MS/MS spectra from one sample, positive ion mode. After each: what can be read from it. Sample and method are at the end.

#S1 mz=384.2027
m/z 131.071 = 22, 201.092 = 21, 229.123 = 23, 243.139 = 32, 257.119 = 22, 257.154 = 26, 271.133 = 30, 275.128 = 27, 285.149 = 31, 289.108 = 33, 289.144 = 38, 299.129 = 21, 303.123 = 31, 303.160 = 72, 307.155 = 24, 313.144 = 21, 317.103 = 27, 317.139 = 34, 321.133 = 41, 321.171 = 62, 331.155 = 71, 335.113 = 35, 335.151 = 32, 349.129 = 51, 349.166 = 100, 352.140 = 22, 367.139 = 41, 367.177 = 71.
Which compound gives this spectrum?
Fragments with one fitting formula: 131.071 C6H11O3+. Elutes at 6.1 min.

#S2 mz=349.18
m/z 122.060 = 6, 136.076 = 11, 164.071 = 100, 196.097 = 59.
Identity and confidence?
Fragments with one fitting formula: 136.076 C8H10NO+, 122.060 C7H8NO+. Elutes at 6.1 min.

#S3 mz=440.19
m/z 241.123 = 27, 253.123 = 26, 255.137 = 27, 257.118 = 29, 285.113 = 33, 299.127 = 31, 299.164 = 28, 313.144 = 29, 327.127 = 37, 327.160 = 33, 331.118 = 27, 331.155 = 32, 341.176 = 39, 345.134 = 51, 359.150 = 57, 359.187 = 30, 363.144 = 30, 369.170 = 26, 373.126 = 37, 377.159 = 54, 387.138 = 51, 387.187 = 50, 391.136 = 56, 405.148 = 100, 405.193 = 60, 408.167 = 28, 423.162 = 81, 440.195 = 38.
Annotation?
Unknown. Elutes at 6.1 min.

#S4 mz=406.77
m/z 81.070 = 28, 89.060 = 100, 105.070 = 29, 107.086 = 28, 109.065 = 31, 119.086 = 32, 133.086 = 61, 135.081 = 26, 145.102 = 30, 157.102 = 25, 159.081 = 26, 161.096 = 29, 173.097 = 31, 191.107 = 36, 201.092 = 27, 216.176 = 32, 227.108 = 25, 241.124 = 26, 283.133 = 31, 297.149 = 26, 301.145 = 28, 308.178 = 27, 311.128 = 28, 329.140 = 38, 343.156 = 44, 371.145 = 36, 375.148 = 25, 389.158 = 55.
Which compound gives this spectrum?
Fragments with one fitting formula: 157.102 C12H13+, 145.102 C11H13+, 135.081 C9H11O+, 133.086 C6H13O3+, 119.086 C9H11+, 109.065 C7H9O+, 107.086 C8H11+, 105.070 C8H9+, 89.060 C4H9O2+, 81.070 C6H9+. Elutes at 6.0 min.

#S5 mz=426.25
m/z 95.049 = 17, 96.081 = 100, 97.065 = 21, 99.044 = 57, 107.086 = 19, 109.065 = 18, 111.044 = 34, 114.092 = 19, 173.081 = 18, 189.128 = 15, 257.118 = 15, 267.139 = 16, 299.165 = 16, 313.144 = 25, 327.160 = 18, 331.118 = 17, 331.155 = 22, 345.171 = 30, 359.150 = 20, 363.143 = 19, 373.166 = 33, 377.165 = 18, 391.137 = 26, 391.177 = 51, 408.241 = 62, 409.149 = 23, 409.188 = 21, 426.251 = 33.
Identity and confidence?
Fragments with one fitting formula: 114.092 C6H12NO+, 111.044 C6H7O2+, 109.065 C7H9O+, 107.086 C8H11+, 99.044 C5H7O2+, 97.065 C6H9O+, 96.081 C6H10N+, 95.049 C6H7O+. Elutes at 6.1 min.

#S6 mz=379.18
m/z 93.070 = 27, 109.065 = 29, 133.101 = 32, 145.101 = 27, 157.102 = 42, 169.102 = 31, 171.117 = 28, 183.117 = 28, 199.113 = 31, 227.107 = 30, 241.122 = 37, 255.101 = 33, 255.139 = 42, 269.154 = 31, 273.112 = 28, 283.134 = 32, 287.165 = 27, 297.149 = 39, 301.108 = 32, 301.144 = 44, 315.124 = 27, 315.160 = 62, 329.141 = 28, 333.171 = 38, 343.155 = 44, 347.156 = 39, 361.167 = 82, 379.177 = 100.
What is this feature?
Reads as calcium adduct ion (CaC16H34NO4Cl+). Elutes at 5.9 min.

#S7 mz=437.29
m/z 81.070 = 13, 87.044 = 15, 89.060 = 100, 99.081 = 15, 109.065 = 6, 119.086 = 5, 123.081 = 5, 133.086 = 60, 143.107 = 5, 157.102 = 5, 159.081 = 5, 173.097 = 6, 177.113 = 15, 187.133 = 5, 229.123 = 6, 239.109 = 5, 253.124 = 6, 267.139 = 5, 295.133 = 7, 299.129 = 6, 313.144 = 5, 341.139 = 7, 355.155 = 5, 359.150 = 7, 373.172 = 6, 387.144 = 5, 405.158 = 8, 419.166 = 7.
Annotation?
Fragments with one fitting formula: 143.107 C8H15O2+, 133.086 C6H13O3+, 123.081 C8H11O+, 119.086 C9H11+, 109.065 C7H9O+, 99.081 C6H11O+, 89.060 C4H9O2+, 87.044 C4H7O2+, 81.070 C6H9+. Elutes at 6.0 min.

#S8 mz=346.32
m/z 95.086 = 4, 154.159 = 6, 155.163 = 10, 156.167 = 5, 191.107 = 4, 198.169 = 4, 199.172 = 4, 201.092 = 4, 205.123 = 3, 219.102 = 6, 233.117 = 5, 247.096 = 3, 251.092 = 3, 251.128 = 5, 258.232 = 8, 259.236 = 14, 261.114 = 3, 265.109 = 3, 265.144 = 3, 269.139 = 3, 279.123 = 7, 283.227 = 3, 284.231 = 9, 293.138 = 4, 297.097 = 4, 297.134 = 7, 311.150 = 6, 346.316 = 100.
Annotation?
Fragments with one fitting formula: 154.159 C10H20N+, 95.086 C7H11+. Elutes at 6.1 min.

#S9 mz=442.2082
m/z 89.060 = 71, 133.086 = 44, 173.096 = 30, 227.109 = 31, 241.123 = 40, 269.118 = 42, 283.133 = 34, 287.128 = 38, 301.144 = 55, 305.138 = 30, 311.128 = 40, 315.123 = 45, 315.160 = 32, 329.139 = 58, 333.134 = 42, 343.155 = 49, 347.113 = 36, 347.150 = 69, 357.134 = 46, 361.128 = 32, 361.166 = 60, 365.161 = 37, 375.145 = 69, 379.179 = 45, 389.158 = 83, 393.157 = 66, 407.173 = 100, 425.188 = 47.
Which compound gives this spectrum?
Fragments with one fitting formula: 133.086 C6H13O3+, 89.060 C4H9O2+. Elutes at 6.0 min.

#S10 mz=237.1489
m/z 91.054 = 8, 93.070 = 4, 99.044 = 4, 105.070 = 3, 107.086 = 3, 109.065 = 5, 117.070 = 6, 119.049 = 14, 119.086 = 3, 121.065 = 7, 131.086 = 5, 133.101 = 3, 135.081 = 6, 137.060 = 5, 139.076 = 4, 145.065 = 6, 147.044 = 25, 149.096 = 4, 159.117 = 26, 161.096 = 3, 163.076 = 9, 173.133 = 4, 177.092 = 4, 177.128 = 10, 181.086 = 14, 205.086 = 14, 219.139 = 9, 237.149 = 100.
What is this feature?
Fragments with one fitting formula: 173.133 C13H17+, 159.117 C12H15+, 149.096 C10H13O+, 135.081 C9H11O+, 133.101 C10H13+, 131.086 C10H11+, 121.065 C8H9O+, 119.086 C9H11+, 117.070 C9H9+, 109.065 C7H9O+, 107.086 C8H11+, 105.070 C8H9+, 99.044 C5H7O2+, 93.070 C7H9+, 91.054 C7H7+. Elutes at 6.1 min.

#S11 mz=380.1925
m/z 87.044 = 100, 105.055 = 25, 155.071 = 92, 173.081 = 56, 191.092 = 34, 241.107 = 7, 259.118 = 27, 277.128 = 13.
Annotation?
Fragments with one fitting formula: 155.071 C8H11O3+, 105.055 C4H9O3+, 87.044 C4H7O2+. Elutes at 6.2 min.

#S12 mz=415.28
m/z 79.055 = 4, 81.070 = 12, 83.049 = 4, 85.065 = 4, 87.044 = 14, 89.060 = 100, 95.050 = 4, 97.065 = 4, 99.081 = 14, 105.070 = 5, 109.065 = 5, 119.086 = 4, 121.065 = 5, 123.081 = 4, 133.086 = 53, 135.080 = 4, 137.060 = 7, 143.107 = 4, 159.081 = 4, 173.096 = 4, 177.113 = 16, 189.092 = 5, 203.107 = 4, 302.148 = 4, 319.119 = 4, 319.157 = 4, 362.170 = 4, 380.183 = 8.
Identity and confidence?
Fragments with one fitting formula: 133.086 C6H13O3+, 105.070 C8H9+, 99.081 C6H11O+, 89.060 C4H9O2+, 87.044 C4H7O2+, 81.070 C6H9+. Elutes at 5.9 min.

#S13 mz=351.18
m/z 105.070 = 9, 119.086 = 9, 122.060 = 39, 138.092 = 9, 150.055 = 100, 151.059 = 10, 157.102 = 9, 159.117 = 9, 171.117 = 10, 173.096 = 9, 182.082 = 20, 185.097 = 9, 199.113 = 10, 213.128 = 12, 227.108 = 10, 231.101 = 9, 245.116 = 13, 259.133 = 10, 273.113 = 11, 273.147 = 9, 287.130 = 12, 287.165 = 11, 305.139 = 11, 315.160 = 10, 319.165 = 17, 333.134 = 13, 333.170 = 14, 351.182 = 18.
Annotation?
Reads as calcium adduct ion (CaC13H31N2O6+). Elutes at 6.1 min.

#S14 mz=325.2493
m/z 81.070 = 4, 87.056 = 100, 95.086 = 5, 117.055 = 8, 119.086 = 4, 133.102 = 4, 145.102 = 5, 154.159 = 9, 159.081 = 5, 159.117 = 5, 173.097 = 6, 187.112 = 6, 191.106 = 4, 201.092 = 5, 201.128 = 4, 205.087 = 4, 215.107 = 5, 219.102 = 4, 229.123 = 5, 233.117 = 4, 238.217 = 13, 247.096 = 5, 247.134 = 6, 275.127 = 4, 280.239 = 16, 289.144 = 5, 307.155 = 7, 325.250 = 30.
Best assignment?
Fragments with one fitting formula: 154.159 C10H20N+, 117.055 C5H9O3+, 87.056 C3H7N2O+. Elutes at 6.0 min.

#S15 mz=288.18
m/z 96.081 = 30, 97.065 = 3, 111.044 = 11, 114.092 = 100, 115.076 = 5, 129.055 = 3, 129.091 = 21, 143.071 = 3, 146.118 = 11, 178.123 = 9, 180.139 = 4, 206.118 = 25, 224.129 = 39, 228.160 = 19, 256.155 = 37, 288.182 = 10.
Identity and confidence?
Fragments with one fitting formula: 146.118 C7H16NO2+, 129.091 C7H13O2+, 115.076 C6H11O2+, 114.092 C6H12NO+, 111.044 C6H7O2+, 96.081 C6H10N+. Elutes at 6.1 min.

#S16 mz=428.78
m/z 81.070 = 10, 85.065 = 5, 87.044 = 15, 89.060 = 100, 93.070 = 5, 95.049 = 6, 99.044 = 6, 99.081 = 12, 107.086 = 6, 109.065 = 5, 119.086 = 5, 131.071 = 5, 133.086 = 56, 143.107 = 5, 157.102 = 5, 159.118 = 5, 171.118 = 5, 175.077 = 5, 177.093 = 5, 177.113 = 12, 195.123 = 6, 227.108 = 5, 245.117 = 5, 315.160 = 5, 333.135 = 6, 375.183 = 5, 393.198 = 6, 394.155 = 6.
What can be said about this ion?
Fragments with one fitting formula: 143.107 C8H15O2+, 133.086 C6H13O3+, 109.065 C7H9O+, 107.086 C8H11+, 99.081 C6H11O+, 99.044 C5H7O2+, 95.049 C6H7O+, 93.070 C7H9+, 89.060 C4H9O2+, 87.044 C4H7O2+, 81.070 C6H9+. Elutes at 6.0 min.

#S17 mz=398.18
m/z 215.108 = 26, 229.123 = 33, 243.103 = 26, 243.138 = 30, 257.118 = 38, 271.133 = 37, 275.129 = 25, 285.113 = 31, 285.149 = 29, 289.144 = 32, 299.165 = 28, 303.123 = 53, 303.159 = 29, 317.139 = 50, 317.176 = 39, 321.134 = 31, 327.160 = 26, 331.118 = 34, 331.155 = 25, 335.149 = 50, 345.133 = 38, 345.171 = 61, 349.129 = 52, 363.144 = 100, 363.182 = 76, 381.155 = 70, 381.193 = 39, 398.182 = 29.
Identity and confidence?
Not annotated. Elutes at 6.1 min.

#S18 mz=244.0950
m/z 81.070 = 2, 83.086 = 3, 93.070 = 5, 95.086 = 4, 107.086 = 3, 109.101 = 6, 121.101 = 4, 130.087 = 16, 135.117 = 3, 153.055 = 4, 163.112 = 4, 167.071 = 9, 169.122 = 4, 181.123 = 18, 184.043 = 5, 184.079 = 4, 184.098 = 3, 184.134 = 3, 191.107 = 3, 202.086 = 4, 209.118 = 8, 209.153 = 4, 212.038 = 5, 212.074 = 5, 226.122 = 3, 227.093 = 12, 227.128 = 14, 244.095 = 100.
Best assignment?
Fragments with one fitting formula: 153.055 C8H9O3+, 135.117 C10H15+, 130.087 C6H12NO2+, 121.101 C9H13+, 109.101 C8H13+, 107.086 C8H11+, 95.086 C7H11+, 93.070 C7H9+, 83.086 C6H11+, 81.070 C6H9+. Elutes at 5.9 min.

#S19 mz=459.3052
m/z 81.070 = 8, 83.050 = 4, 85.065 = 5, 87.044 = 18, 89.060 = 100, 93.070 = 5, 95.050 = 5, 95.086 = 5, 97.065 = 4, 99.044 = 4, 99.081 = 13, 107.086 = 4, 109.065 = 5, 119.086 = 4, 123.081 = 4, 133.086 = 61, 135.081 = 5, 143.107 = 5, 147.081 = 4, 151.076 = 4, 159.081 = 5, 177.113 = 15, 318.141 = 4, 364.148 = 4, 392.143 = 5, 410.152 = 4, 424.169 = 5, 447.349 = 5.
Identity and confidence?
Fragments with one fitting formula: 135.081 C9H11O+, 133.086 C6H13O3+, 109.065 C7H9O+, 99.081 C6H11O+, 93.070 C7H9+, 89.060 C4H9O2+, 87.044 C4H7O2+, 85.065 C5H9O+, 81.070 C6H9+. Elutes at 6.1 min.

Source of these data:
Source given for the study: environmental samples
Mass spectrometer: Q Exactive
Material: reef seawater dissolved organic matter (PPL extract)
Setting: coral reef, Moorea
Extract: solid-phase extraction (PPL)
Title: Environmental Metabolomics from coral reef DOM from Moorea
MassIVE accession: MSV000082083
